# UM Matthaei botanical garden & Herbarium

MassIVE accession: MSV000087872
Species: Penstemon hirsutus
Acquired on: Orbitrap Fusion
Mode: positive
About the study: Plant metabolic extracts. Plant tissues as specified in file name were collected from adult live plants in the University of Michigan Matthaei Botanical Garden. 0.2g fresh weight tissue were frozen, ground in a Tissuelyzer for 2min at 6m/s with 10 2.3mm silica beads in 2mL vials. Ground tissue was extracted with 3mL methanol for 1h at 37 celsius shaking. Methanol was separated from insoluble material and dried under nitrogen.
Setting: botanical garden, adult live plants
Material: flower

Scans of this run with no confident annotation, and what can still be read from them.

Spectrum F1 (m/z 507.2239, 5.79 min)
507.2208 -- 25.2 precursor / 169.1225 -- 28.5 C10H17O2+ / 163.0755 -- 76.8 C10H11O2+ / 151.1123 -- 23.2 C10H15O+ / 135.0809 -- 28.6 C9H11O+ / 123.1172 -- 100.0 C9H15+ / 121.1015 -- 53.4 C9H13+ / 107.0858 -- 21.7 C8H11+ / 93.0704 -- 31.4 C7H9+ / 81.0706 -- 33.5 C6H9+
Annotation: Best ion formula, uncertain: C26H35O10+.

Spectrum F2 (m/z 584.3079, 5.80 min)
329.1750 -- 100.0 C20H25O4+ / 296.1008 -- 7.4 / 181.0863 -- 22.5 C10H13O3+ / 163.0757 -- 47.8 C10H11O2+ / 149.0964 -- 21.3 C10H13O+ / 135.0805 -- 12.9 C9H11O+ / 121.1016 -- 39.6 C9H13+ / 107.0861 -- 19.8 C8H11+ / 93.0704 -- 16.3 C7H9+ / 79.0548 -- 7.7 C6H7+
Annotation: C29H46NO11+; most likely C29H42O11 as [M+NH4]+. No structure assigned. This scan alone may not settle the call.

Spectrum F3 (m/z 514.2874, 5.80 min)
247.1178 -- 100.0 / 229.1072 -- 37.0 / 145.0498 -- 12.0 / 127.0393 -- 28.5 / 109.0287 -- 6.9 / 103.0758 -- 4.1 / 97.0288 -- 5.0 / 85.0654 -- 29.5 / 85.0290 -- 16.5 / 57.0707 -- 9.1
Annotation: Candidate ion formulas, none certain: C22H44NO12+ (98% of fragment height). By mass alone: 127.0393 C6H7O3+, 109.0287 C6H5O2+, 97.0288 C5H5O2+, 85.0654 C5H9O+, 85.0290 C4H5O2+, 57.0707 C4H9+.

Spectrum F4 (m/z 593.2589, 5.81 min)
561.2314 -- 16.4 C29H37O11+ (loss of CH4O) / 529.2054 -- 100.0 C28H33O10+ (loss of C2H8O2) / 447.1999 -- 7.7 C24H31O8+ / 387.1778 -- 14.2 / 381.1521 -- 18.5 / 369.1677 -- 25.4 / 345.0966 -- 10.4 C18H17O7+ / 163.0755 -- 14.6 C10H11O2+ / 149.0961 -- 8.0 C10H13O+ / 121.1020 -- 8.9 C9H13+
Annotation: C30H41O12+; most likely C30H40O12 as [M+H]+. No structure assigned. This scan alone may not settle the call.

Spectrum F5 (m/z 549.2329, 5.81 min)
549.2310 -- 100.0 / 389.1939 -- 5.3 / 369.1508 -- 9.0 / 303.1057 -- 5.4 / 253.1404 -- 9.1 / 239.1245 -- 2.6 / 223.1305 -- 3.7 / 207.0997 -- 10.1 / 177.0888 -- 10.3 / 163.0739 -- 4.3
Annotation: Ion formula C28H37O11+; adduct and structure open. This scan alone may not settle the call.

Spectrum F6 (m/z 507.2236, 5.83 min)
507.2230 -- 40.6 precursor / 247.1338 -- 25.7 C15H19O3+ / 169.1227 -- 28.1 C10H17O2+ / 163.0755 -- 84.2 C10H11O2+ / 151.1119 -- 26.5 C10H15O+ / 135.0808 -- 52.0 C9H11O+ / 123.1172 -- 100.0 C9H15+ / 121.1018 -- 36.4 C9H13+ / 107.0861 -- 29.2 C8H11+ / 81.0706 -- 33.3 C6H9+
Annotation: Best ion formula, uncertain: C26H35O10+.

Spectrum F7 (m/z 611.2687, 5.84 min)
611.2678 -- 100.0 precursor / 593.2567 -- 21.2 C28H42NaO12+ (loss of H2O) / 579.2412 -- 43.9 C27H40NaO12+ (loss of CH4O) / 547.2187 -- 2.7 / 519.2207 -- 7.3 C25H36NaO10+ (loss of C3H8O3) / 413.1784 -- 6.6 C18H30NaO9+ / 399.1600 -- 5.0 / 389.1937 -- 35.6 C20H30NaO6+ / 331.0607 -- 2.5 C20H11O5+ / 163.0753 -- 2.8 C10H11O2+
Annotation: C28H44NaO13+; most likely C28H44O13 as [M+Na]+. No structure assigned. This scan alone may not settle the call.

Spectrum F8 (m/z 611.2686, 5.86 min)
611.2677 -- 100.0 precursor / 593.2565 -- 19.5 C28H42NaO12+ (loss of H2O) / 579.2424 -- 39.2 C27H40NaO12+ (loss of CH4O) / 547.2147 -- 3.9 / 519.2202 -- 6.2 C25H36NaO10+ (loss of C3H8O3) / 413.1789 -- 4.4 C18H30NaO9+ / 399.1615 -- 6.2 C17H28NaO9+ / 389.1937 -- 29.6 C20H30NaO6+ / 287.0538 -- 4.3 C13H12NaO6+ / 163.0756 -- 6.0 C10H11O2+
Annotation: C28H44NaO13+; most likely C28H44O13 as [M+Na]+. No structure assigned. This scan alone may not settle the call.

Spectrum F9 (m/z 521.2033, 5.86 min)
175.0240 -- 5.8 C6H7O6+ / 163.0755 -- 23.1 C10H11O2+ / 149.0963 -- 17.2 C10H13O+ / 135.0807 -- 8.9 C9H11O+ / 121.1015 -- 100.0 C9H13+ / 117.0702 -- 4.6 C9H9+ / 107.0860 -- 11.6 C8H11+ / 93.0705 -- 28.0 C7H9+ / 79.0550 -- 6.2 C6H7+
Annotation: Best ion formula, uncertain: C26H33O11+.

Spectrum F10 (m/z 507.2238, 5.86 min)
507.2238 -- 19.1 precursor / 247.1329 -- 30.2 C15H19O3+ / 169.1224 -- 17.3 C10H17O2+ / 163.0755 -- 45.3 C10H11O2+ / 151.1118 -- 22.4 C10H15O+ / 135.0808 -- 20.9 C9H11O+ / 123.1171 -- 100.0 C9H15+ / 121.1015 -- 26.4 C9H13+ / 93.0704 -- 16.3 C7H9+ / 81.0706 -- 29.4 C6H9+
Annotation: Best ion formula, uncertain: C26H35O10+.

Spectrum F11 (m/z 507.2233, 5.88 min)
507.2187 -- 19.6 precursor / 327.1420 -- 18.9 / 169.1223 -- 28.3 C10H17O2+ / 163.0753 -- 64.7 C10H11O2+ / 151.1118 -- 30.0 C10H15O+ / 135.0806 -- 21.3 C9H11O+ / 123.1172 -- 100.0 C9H15+ / 121.1016 -- 41.6 C9H13+ / 93.0705 -- 26.2 C7H9+ / 81.0705 -- 34.5 C6H9+
Annotation: Best ion formula, uncertain: C26H35O10+.

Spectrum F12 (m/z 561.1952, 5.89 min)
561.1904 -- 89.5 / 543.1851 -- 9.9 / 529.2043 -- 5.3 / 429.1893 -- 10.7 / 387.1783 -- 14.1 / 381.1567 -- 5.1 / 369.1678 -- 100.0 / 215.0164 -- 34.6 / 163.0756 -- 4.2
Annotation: Candidate ion formulas, none certain: C26H34NaO12+ (100% of fragment height). The first would be C26H34O12 as [M+Na]+. If C26H34NaO12+: fragments: 543.1851 C26H32NaO11+, 429.1893 C22H30NaO7+, 387.1783 C20H28NaO6+, 381.1567 C19H25O8+, 369.1678 C20H26NaO5+, 215.0164 C6H8NaO7+, 163.0756 C10H11O2+.

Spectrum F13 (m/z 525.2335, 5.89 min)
199.0967 -- 18.9 C10H15O4+ / 187.1332 -- 14.2 C10H19O3+ / 181.0858 -- 24.0 C10H13O3+ / 169.1225 -- 31.5 C10H17O2+ / 163.0756 -- 39.4 C10H11O2+ / 151.1119 -- 31.1 C10H15O+ / 123.1172 -- 100.0 C9H15+ / 121.1014 -- 18.8 C9H13+ / 95.0860 -- 17.6 C7H11+ / 81.0706 -- 26.7 C6H9+
Annotation: C26H37O11+; most likely C26H36O11 as [M+H]+. No structure assigned.

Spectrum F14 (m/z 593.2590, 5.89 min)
593.2606 -- 33.9 precursor / 561.2325 -- 13.3 C29H37O11+ (loss of CH4O) / 529.2051 -- 100.0 C28H33O10+ (loss of C2H8O2) / 387.1784 -- 7.0 / 381.1545 -- 5.3 C19H25O8+ / 369.1676 -- 24.3 / 349.1256 -- 5.2 / 163.0758 -- 7.6 C10H11O2+
Annotation: Best ion formula, uncertain: C30H41O12+. This scan alone may not settle the call.

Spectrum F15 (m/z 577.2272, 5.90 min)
577.2264 -- 100.0 precursor / 545.2006 -- 5.8 C26H34NaO11+ (loss of CH4O) / 397.1475 -- 5.3 C17H26NaO9+ / 387.1781 -- 19.9 C20H28NaO6+ / 369.1680 -- 2.4 C20H26NaO5+ / 331.1004 -- 9.3 C12H20NaO9+ / 331.0452 -- 31.8 / 313.0345 -- 21.1 C16H9O7+ / 285.0402 -- 2.2 C15H9O6+ / 283.0849 -- 2.3
Annotation: C27H38NaO12+; most likely C27H38O12 as [M+Na]+. No structure assigned. Likely class: Prenol lipids. This scan alone may not settle the call.

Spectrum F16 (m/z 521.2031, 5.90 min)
175.0238 -- 5.7 C6H7O6+ / 163.0755 -- 23.0 C10H11O2+ / 149.0964 -- 18.2 C10H13O+ / 135.0807 -- 8.8 C9H11O+ / 121.1015 -- 100.0 C9H13+ / 107.0860 -- 11.7 C8H11+ / 93.0705 -- 29.5 C7H9+ / 79.0549 -- 5.9 C6H7+
Annotation: Best ion formula, uncertain: C26H33O11+.

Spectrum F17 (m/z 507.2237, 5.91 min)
507.2253 -- 19.8 precursor / 179.0704 -- 34.3 C10H11O3+ / 169.1225 -- 25.4 C10H17O2+ / 163.0755 -- 55.4 C10H11O2+ / 151.1116 -- 27.7 C10H15O+ / 135.0806 -- 24.4 C9H11O+ / 123.1172 -- 100.0 C9H15+ / 121.1016 -- 39.3 C9H13+ / 93.0704 -- 24.1 C7H9+ / 81.0705 -- 25.8 C6H9+
Annotation: Best ion formula, uncertain: C26H35O10+.

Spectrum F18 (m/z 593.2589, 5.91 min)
561.2298 -- 16.8 / 529.2052 -- 100.0 C28H33O10+ (loss of C2H8O2) / 447.2014 -- 14.4 C24H31O8+ / 387.1792 -- 11.9 C22H27O6+ / 381.1530 -- 17.8 / 369.1674 -- 23.2 / 349.1258 -- 9.5 / 179.0705 -- 14.3 C10H11O3+ / 163.0755 -- 28.9 C10H11O2+ / 121.1014 -- 15.4 C9H13+
Annotation: Best ion formula, uncertain: C30H41O12+. This scan alone may not settle the call.

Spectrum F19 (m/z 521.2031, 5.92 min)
193.0861 -- 14.8 C11H13O3+ / 175.0241 -- 5.5 C6H7O6+ / 163.0755 -- 28.1 C10H11O2+ / 161.0600 -- 7.0 C10H9O2+ / 149.0963 -- 19.0 C10H13O+ / 135.0805 -- 11.5 C9H11O+ / 121.1015 -- 100.0 C9H13+ / 107.0860 -- 12.6 C8H11+ / 93.0704 -- 29.7 C7H9+ / 79.0551 -- 5.3 C6H7+
Annotation: Best ion formula, uncertain: C26H33O11+.

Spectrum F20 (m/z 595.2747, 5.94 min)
595.2766 -- 100.0 precursor / 563.2452 -- 17.7 C27H40NaO11+ (loss of CH4O) / 531.2194 -- 56.6 / 493.1730 -- 7.8 / 389.1953 -- 10.5 / 383.1689 -- 11.2 / 369.1517 -- 28.6 C16H26NaO8+ / 193.0863 -- 9.1 C11H13O3+ / 163.0753 -- 10.3 C10H11O2+ / 135.0810 -- 9.6 C9H11O+
Annotation: Best ion formula, uncertain: C28H44NaO12+. This scan alone may not settle the call.

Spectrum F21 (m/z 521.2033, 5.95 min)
193.0861 -- 11.7 C11H13O3+ / 179.0706 -- 6.9 C10H11O3+ / 163.0755 -- 29.7 C10H11O2+ / 161.0596 -- 7.8 C10H9O2+ / 149.0962 -- 22.7 C10H13O+ / 135.0807 -- 13.3 C9H11O+ / 121.1015 -- 100.0 C9H13+ / 117.0702 -- 6.3 C9H9+ / 107.0861 -- 12.4 C8H11+ / 93.0704 -- 29.1 C7H9+
Annotation: Best ion formula, uncertain: C26H33O11+.

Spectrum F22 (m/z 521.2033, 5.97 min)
329.1746 -- 5.1 C20H25O4+ / 175.0241 -- 5.6 C6H7O6+ / 163.0755 -- 33.3 C10H11O2+ / 149.0963 -- 15.0 C10H13O+ / 135.0806 -- 12.6 C9H11O+ / 121.1015 -- 100.0 C9H13+ / 117.0703 -- 5.2 C9H9+ / 107.0860 -- 14.2 C8H11+ / 93.0704 -- 29.6 C7H9+ / 79.0549 -- 6.9 C6H7+
Annotation: Best ion formula, uncertain: C26H33O11+.

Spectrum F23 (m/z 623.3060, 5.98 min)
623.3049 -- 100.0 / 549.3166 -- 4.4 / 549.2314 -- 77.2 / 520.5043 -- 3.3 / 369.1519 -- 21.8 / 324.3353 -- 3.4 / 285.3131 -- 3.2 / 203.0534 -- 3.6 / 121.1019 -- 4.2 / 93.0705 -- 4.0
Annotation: By mass alone: 121.1019 C9H13+, 93.0705 C7H9+.

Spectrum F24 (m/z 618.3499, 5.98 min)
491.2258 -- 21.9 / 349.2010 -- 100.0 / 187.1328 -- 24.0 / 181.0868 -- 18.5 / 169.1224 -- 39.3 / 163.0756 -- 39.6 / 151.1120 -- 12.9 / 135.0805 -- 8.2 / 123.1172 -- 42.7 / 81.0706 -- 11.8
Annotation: Candidate ion formulas, none certain: C30H52NO12+ (86% of fragment height). By mass alone: 123.1172 C9H15+, 81.0706 C6H9+.

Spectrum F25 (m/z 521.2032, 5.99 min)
329.1752 -- 4.6 C20H25O4+ / 175.0240 -- 6.9 C6H7O6+ / 163.0755 -- 29.7 C10H11O2+ / 149.0962 -- 17.6 C10H13O+ / 135.0807 -- 11.8 C9H11O+ / 121.1015 -- 100.0 C9H13+ / 117.0700 -- 5.4 C9H9+ / 107.0860 -- 13.5 C8H11+ / 93.0704 -- 30.8 C7H9+ / 79.0550 -- 7.2 C6H7+
Annotation: Best ion formula, uncertain: C26H33O11+.

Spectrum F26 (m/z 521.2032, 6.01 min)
175.0237 -- 7.1 C6H7O6+ / 163.0755 -- 25.1 C10H11O2+ / 149.0963 -- 13.1 C10H13O+ / 135.0808 -- 8.9 C9H11O+ / 121.1015 -- 100.0 C9H13+ / 117.0700 -- 4.7 C9H9+ / 107.0860 -- 9.9 C8H11+ / 93.0704 -- 21.9 C7H9+ / 79.0549 -- 5.2 C6H7+
Annotation: Best ion formula, uncertain: C26H33O11+.

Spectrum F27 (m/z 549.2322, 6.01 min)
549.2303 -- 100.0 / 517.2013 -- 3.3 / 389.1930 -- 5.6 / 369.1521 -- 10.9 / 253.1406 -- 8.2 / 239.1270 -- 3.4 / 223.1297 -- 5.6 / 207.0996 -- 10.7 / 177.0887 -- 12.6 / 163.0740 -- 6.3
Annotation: Unassigned.

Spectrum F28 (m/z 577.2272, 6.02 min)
577.2252 -- 100.0 precursor / 545.1989 -- 9.7 C26H34NaO11+ (loss of CH4O) / 415.1741 -- 9.0 C21H28NaO7+ / 387.1753 -- 4.0 / 383.1473 -- 7.4 C20H24NaO6+ / 331.0447 -- 10.4 C14H12NaO8+ / 313.0335 -- 13.6 / 163.0749 -- 2.8 C10H11O2+ / 121.1009 -- 3.1 C9H13+ / 93.0703 -- 2.3 C7H9+
Annotation: C27H38NaO12+; most likely C27H38O12 as [M+Na]+. No structure assigned. This scan alone may not settle the call.

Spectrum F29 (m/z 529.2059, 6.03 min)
529.2042 -- 100.0 precursor / 387.1776 -- 4.6 C20H28NaO6+ / 369.1666 -- 6.7 C20H26NaO5+ / 349.1253 -- 12.3 C16H22NaO7+ / 229.1088 -- 1.4 / 183.0262 -- 3.5 C6H8NaO5+ / 181.0873 -- 1.9 / 135.0799 -- 2.2 C9H11O+ / 121.1015 -- 2.0 C9H13+ / 107.0857 -- 1.5 C8H11+
Annotation: C26H34NaO10+; most likely C26H34O10 as [M+Na]+. No structure assigned. Likely class: Prenol lipids.

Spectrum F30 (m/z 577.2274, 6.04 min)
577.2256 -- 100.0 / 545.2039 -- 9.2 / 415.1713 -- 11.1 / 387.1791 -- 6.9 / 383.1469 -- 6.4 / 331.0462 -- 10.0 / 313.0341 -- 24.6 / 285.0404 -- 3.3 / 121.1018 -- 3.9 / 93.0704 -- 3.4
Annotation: Neutral losses: CH4O to 545.2039. By mass alone: 121.1018 C9H13+, 93.0704 C7H9+.

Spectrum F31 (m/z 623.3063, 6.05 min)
623.3053 -- 100.0 precursor / 549.2308 -- 46.8 C26H38NaO11+ (loss of C4H10O) / 369.1515 -- 78.7 C16H26NaO8+ / 203.0523 -- 12.7 C6H12NaO6+ / 163.0755 -- 3.6 C10H11O2+ / 121.1012 -- 3.2 C9H13+ / 82.9136 -- 3.4
Annotation: Best ion formula, uncertain: C30H48NaO12+. This ion alone may not settle the call.

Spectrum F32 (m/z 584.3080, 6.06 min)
329.1745 -- 100.0 C20H25O4+ / 181.0859 -- 14.0 C10H13O3+ / 165.0909 -- 6.6 C10H13O2+ / 163.0755 -- 37.2 C10H11O2+ / 149.0960 -- 24.9 C10H13O+ / 135.0806 -- 10.9 C9H11O+ / 121.1015 -- 51.7 C9H13+ / 107.0860 -- 14.3 C8H11+ / 93.0702 -- 17.9 C7H9+ / 79.0550 -- 6.5 C6H7+
Annotation: Best ion formula, uncertain: C29H46NO11+. This scan alone may not settle the call.

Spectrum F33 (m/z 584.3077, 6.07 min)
329.1751 -- 100.0 C20H25O4+ / 203.1021 -- 4.4 / 181.0868 -- 20.4 C10H13O3+ / 165.0898 -- 4.8 / 163.0756 -- 36.7 C10H11O2+ / 149.0964 -- 25.6 C10H13O+ / 135.0806 -- 11.8 C9H11O+ / 121.1015 -- 45.8 C9H13+ / 107.0859 -- 10.2 C8H11+ / 93.0704 -- 19.1 C7H9+
Annotation: Best ion formula, uncertain: C29H46NO11+. This scan alone may not settle the call.

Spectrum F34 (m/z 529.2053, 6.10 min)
529.2050 -- 100.0 precursor / 511.1957 -- 1.6 C26H32NaO9+ (loss of H2O) / 387.1783 -- 5.3 C20H28NaO6+ / 369.1679 -- 6.9 C20H26NaO5+ / 349.1263 -- 12.4 C16H22NaO7+ / 183.0271 -- 3.6 C6H8NaO5+ / 163.0755 -- 2.3 C10H11O2+ / 133.0659 -- 1.6 C9H9O+ / 121.1015 -- 2.3 C9H13+ / 93.0700 -- 1.8 C7H9+
Annotation: C26H34NaO10+; most likely C26H34O10 as [M+Na]+. No structure assigned. Likely class: Prenol lipids.
